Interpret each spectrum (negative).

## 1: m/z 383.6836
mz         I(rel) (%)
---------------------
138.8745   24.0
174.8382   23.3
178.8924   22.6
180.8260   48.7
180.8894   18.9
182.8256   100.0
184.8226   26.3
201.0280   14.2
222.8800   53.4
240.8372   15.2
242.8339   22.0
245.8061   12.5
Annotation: Likely inorganic or metal-containing ion. Estimated probability 0.80. tR 0.5 min.

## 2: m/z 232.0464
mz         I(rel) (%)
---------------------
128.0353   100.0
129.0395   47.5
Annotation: Tentative composition C8H10NO7-. This scan alone may not settle the call. Estimated probability 0.70. tR 0.4 min.
Peak formulas, by exact mass: 128.0353: C5H6NO3-
Candidates for C8H11NO7 [M-H]-, with the chance of each: 2-methoxycarbonyloxazinane-3,6-dicarboxylic acid, COC(=O)N1OC(C(=O)O)CCC1C(=O)O 9%; 2-[(2-carboxyacetyl)amino]pentanedioic acid, O=C(O)CCC(NC(=O)CC(=O)O)C(=O)O 3%; something else 88%

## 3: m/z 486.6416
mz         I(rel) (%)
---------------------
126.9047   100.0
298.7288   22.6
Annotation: Likely inorganic or metal-containing ion. This scan alone may not settle the call. Estimated probability 0.78. tR 6.0 min.

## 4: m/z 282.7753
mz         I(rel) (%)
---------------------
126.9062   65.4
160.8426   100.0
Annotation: Likely inorganic or metal-containing ion. This scan alone may not settle the call. Estimated probability 0.78. tR 4.5 min.

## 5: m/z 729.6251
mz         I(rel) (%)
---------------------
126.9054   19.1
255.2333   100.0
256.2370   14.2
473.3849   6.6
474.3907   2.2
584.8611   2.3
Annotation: Ranked ion formulas (unconfirmed): C43H85O8- 0.61. Assuming C43H85O8-: fragments: 473.3849 C27H53O6-, 255.2333 C16H31O2-. tR 9.0 min.

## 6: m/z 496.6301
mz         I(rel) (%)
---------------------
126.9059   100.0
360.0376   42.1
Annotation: Likely inorganic or metal-containing ion. This scan alone may not settle the call. Estimated probability 0.78. tR 5.7 min.

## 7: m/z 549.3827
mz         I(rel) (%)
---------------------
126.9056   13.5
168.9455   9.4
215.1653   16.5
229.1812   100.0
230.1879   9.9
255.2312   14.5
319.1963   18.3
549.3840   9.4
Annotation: Ranked ion formulas (unconfirmed): C29H57O7S- 0.10. tR 9.0 min.

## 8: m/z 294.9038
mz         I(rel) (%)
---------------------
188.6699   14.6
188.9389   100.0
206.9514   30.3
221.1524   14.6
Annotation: Likely inorganic or metal-containing ion. Estimated probability 0.80. tR 12.0 min.

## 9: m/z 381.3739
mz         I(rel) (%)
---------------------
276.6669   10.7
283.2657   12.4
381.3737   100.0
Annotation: Ion formula C25H49O2-; adduct and structure open. This scan alone may not settle the call. tR 10.1 min.

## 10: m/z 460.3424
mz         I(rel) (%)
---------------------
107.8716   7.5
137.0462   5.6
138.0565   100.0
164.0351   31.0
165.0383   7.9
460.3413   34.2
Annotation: Tentative composition C28H46NO4-. Estimated probability 0.54. tR 11.3 min.
Peak formulas, by exact mass: 460.3413: C28H46NO4- (precursor); 164.0351: C8H6NO3-; 138.0565: C7H8NO2-
Candidates for C28H47NO4 [M-H]-, with the chance of each: CC(=CCOC(=O)CCC1=C(C)C(O)=NC1=O)CCCC(C)CCCC(C)CCCC(C)C 45%; something else 55%

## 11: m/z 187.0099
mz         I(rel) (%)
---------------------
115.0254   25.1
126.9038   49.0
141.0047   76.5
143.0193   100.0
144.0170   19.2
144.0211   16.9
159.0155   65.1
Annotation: Mass differences fit CO to 159.0155, CO2 to 143.0193, CH2O2 to 141.0047. tR 0.6 min.

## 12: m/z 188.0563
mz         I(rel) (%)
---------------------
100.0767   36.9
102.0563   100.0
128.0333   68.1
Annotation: Ion formula C7H10NO5-; adduct and structure open. Class: Carboxylic acids and derivatives. Estimated probability 1.00. tR 0.4 min.
Peak formulas, by exact mass: 102.0563: C4H8NO2- (loss of C3H2O3); 100.0767: C5H10NO- (loss of C2O4)

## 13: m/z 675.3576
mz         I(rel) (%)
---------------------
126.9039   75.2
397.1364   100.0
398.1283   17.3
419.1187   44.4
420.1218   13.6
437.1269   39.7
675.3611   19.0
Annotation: Tentative composition C31H56NaO14-. tR 7.4 min.
Peak formulas, by exact mass: 675.3611: C31H56NaO14- (precursor); 437.1269: C15H26NaO13-; 419.1187: C15H24NaO12-; 397.1364: C15H25O12-

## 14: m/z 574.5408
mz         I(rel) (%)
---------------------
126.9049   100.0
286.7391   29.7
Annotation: Tentative composition C34H72NO5-. This scan alone may not settle the call. Some main peaks are unassigned, so the spectrum may be mixed. tR 5.9 min.

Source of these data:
Organism or sample type: Asparagopsis taxiformis
Mass spectrometer: Bruker timsTOF
Sampling year: 2021
Material: gametophyte thalli
Time: Fall
Extract: crude extract
This injection: chromatography: Reversed phase; Phenomenex Kinetex C18 (50 x 2.1mm,1.7um)
Title: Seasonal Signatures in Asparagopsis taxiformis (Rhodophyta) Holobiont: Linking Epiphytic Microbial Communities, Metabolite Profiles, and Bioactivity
